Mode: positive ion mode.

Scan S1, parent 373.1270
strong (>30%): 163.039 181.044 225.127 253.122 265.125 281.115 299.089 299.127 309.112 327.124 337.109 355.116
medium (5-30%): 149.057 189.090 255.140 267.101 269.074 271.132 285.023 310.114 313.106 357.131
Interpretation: Tentative composition C20H21O7+. (p = 0.64). Eluted at 6.5 min.
Fragment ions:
  355.116: C20H19O6+ loss of H2O
  337.109: C20H17O5+ loss of 2 H2O
  327.124: C19H19O5+ loss of CH2O2
  313.106: C18H17O5+ loss of C2H4O2
  309.112: C19H17O4+ loss of CH2O2 + H2O
  299.127: C18H19O4+ loss of C2H2O3
  299.089: C17H15O5+ loss of C3H6O2
  281.115: C18H17O3+ loss of C2H4O4
  271.132: C17H19O3+ loss of C3H2O4
  267.101: C17H15O3+ loss of C3H6O4
  265.125: C18H17O2+ loss of C2H4O5
  255.140: C17H19O2+ loss of C3H2O5
  253.122: C17H17O2+ loss of C3H4O5
  225.127: C16H17O+ loss of C4H4O6
  189.090: C12H13O2+ loss of C8H8O5
  163.039: C9H7O3+

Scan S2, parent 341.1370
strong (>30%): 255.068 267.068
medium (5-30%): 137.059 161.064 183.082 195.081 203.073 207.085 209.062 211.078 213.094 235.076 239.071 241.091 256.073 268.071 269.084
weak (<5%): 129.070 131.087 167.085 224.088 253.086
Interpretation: Composition C20H21O5+; not identified further. (p = 0.97). Eluted at 7.4 min.
Fragment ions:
  267.068: C16H11O4+ loss of C4H10O
  253.086: C16H13O3+ loss of C4H8O2
  239.071: C15H11O3+ loss of C5H10O2
  235.076: C16H11O2+ loss of C4H10O3
  211.078: C14H11O2+ loss of C6H10O3
  195.081: C14H11O+ loss of C6H10O4
  183.082: C13H11O+ loss of C7H10O4
  137.059: C8H9O2+
  129.070: C10H9+
Candidates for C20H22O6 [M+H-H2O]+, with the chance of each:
  CC(C)=CCc1ccc(Oc2c(O)cc(C)cc2CO)c(C(=O)O)c1O: 0.30
  other: 0.70

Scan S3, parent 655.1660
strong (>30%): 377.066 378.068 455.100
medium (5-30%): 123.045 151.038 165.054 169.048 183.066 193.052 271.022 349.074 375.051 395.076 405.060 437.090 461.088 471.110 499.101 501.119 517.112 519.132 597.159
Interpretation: Tentative composition C32H31O15+. (p = 0.83). Eluted at 6.4 min.
Fragment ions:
  597.159: C30H29O13+ loss of C2H2O2
  517.112: C28H21O10+ loss of C4H10O5
  405.060: C22H13O8+
  395.076: C21H15O8+
  377.066: C21H13O7+
  183.066: C9H11O4+
  169.048: C8H9O4+
  165.054: C9H9O3+
  151.038: C8H7O3+
  123.045: C7H7O2+

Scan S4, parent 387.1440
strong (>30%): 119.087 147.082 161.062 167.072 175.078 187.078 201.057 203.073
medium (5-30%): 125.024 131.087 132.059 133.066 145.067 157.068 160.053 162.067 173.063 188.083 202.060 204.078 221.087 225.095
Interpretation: Tentative composition C21H23O7+. This scan alone may not settle the call. Some main peaks are unassigned, so the spectrum may be mixed. Eluted at 4.8 min.

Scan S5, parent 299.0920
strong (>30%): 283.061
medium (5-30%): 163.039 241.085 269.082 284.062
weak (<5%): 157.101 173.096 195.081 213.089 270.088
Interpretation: C17H15O5+; most likely C17H14O5 as [M+H]+. No structure assigned. (p = 0.84). Eluted at 6.3 min.
Fragment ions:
  283.061: C16H11O5+ loss of CH4
  269.082: C16H13O4+ loss of CH2O
  241.085: C15H13O3+ loss of C2H2O2
  213.089: C14H13O2+ loss of C3H2O3
  163.039: C9H7O3+ loss of C8H8O2

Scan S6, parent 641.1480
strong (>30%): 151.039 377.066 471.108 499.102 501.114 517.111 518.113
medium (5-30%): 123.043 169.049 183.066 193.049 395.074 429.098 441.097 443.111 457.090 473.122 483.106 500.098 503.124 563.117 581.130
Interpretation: Tentative composition C31H29O15+. (p = 0.60). Eluted at 6.6 min.
Fragment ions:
  581.130: C29H25O13+ loss of C2H4O2
  563.117: C29H23O12+ loss of C2H6O3
  517.111: C28H21O10+ loss of C3H8O5
  503.124: C24H23O12+ loss of C7H6O3
  501.114: C28H21O9+ loss of C3H8O6
  499.102: C28H19O9+ loss of C3H10O6
  483.106: C28H19O8+ loss of C3H10O7
  473.122: C27H21O8+ loss of C4H8O7
  457.090: C26H17O8+ loss of C5H12O7
  443.111: C26H19O7+ loss of C5H10O8
  441.097: C26H17O7+
  395.074: C21H15O8+
  377.066: C21H13O7+
  193.049: C10H9O4+
  183.066: C9H11O4+
  169.049: C8H9O4+
  151.039: C8H7O3+
  123.043: C7H7O2+

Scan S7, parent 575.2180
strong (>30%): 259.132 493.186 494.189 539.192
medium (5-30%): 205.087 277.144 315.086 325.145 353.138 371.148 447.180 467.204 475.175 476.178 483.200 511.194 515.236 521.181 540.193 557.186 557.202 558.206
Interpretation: Tentative composition C29H35O12+. (p = 0.60). Eluted at 7.2 min.
Fragment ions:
  557.202: C29H33O11+ loss of H2O
  539.192: C29H31O10+ loss of 2 H2O
  521.181: C29H29O9+ loss of 3 H2O
  511.194: C28H31O9+ loss of CH2O2 + H2O
  493.186: C28H29O8+ loss of CH6O4
  483.200: C27H31O8+ loss of C2H4O4
  467.204: C27H31O7+ loss of C2H4O5
  447.180: C27H27O6+ loss of C2H8O6
  371.148: C21H23O6+
  353.138: C21H21O5+
  325.145: C20H21O4+
  315.086: C17H15O6+
  277.144: C16H21O4+
  259.132: C16H19O3+
  205.087: C12H13O3+

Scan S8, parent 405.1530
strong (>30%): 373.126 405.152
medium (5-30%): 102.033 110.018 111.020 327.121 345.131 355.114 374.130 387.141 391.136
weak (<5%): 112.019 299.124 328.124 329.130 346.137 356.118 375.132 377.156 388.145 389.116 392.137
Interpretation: Tentative composition C21H25O8+. (p = 0.52). Eluted at 6.5 min.
Fragment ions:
  405.152: C21H25O8+ precursor
  391.136: C20H23O8+ loss of CH2
  387.141: C21H23O7+ loss of H2O
  373.126: C20H21O7+ loss of CH4O
  355.114: C20H19O6+ loss of CH6O2
  345.131: C19H21O6+ loss of C2H4O2
  327.121: C19H19O5+ loss of C2H6O3

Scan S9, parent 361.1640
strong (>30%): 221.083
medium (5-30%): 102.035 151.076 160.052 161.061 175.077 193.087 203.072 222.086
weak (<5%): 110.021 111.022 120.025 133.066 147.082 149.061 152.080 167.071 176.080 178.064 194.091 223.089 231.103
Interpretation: C20H25O6+; most likely C20H24O6 as [M+H]+. No structure assigned. (p = 0.84). Eluted at 4.8 min.
Fragment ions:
  221.083: C12H13O4+ loss of C8H12O2
  203.072: C12H11O3+ loss of C8H14O3
  193.087: C11H13O3+ loss of C9H12O3
  175.077: C11H11O2+ loss of C9H14O4
  161.061: C10H9O2+
  151.076: C9H11O2+

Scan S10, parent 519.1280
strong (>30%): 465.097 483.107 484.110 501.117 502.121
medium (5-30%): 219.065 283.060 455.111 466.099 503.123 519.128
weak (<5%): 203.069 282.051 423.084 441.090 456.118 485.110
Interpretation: Tentative composition C28H23O10+. (p = 0.60). Eluted at 4.7 min.
Fragment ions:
  519.128: C28H23O10+ precursor
  501.117: C28H21O9+ loss of H2O
  483.107: C28H19O8+ loss of 2 H2O
  465.097: C28H17O7+ loss of 3 H2O
  455.111: C27H19O7+ loss of CH2O2 + H2O
  283.060: C16H11O5+
  219.065: C12H11O4+

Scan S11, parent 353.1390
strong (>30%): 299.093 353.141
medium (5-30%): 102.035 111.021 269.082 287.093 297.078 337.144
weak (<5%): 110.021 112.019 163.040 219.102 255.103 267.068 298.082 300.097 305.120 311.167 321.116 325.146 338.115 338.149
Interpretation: Tentative composition C21H21O5+. (p = 0.59). Eluted at 8.3 min.
Fragment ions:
  353.141: C21H21O5+ precursor
  325.146: C20H21O4+ loss of CO
  321.116: C20H17O4+ loss of CH4O
  305.120: C20H17O3+ loss of CH4O2
  299.093: C17H15O5+ loss of C4H6
  297.078: C17H13O5+ loss of C4H8
  287.093: C16H15O5+ loss of C5H6
  269.082: C16H13O4+ loss of C5H8O
  255.103: C16H15O3+ loss of C5H6O2
  219.102: C13H15O3+ loss of C8H6O2
  163.040: C9H7O3+ loss of C12H14O2
Candidates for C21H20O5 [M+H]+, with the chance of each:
  C=C(C)COc1ccc2c(=O)c(Oc3cccc(OC)c3)c(C)oc2c1: 0.08
  C=C(C)COc1ccc2c(=O)c(-c3ccc(OC)c(OC)c3)coc2c1: 0.05
  C=C(C)COc1ccc(C=C2Oc3cc(OC)ccc3C2=O)cc1OC: 0.05
  other: 0.82

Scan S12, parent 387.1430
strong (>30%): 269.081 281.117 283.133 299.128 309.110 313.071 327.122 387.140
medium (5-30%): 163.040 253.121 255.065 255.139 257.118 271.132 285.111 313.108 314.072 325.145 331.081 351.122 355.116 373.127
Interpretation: Tentative composition C21H23O7+. (p = 0.66). Eluted at 7.4 min.
Fragment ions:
  387.140: C21H23O7+ precursor
  373.127: C20H21O7+ loss of CH2
  355.116: C20H19O6+ loss of CH4O
  351.122: C21H19O5+ loss of 2 H2O
  331.081: C17H15O7+ loss of C4H8
  327.122: C19H19O5+ loss of C2H4O2
  325.145: C20H21O4+ loss of CH2O3
  313.108: C18H17O5+ loss of C3H6O2
  313.071: C17H13O6+ loss of C4H10O
  309.110: C19H17O4+ loss of C2H6O3
  299.128: C18H19O4+ loss of C3H4O3
  285.111: C17H17O4+ loss of C4H6O3
  283.133: C18H19O3+ loss of C3H4O4
  281.117: C18H17O3+ loss of C3H6O4
  271.132: C17H19O3+ loss of C4H4O4
  269.081: C16H13O4+ loss of C5H10O3
  257.118: C16H17O3+ loss of C5H6O4
  255.139: C17H19O2+ loss of C4H4O5
  255.065: C15H11O4+ loss of C6H12O3
  253.121: C17H17O2+ loss of C4H6O5
  163.040: C9H7O3+

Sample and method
Organism listed for the study: Fungi
MS platform: Xevo G2-S QTof
Medium: solid medium
Material: fungal culture extract
Extract: ethyl acetate
Method: Xevo G2-S QTof, C18 reverse phase, ESI positive
Dataset: Fungi from Brazilian Amazon -.
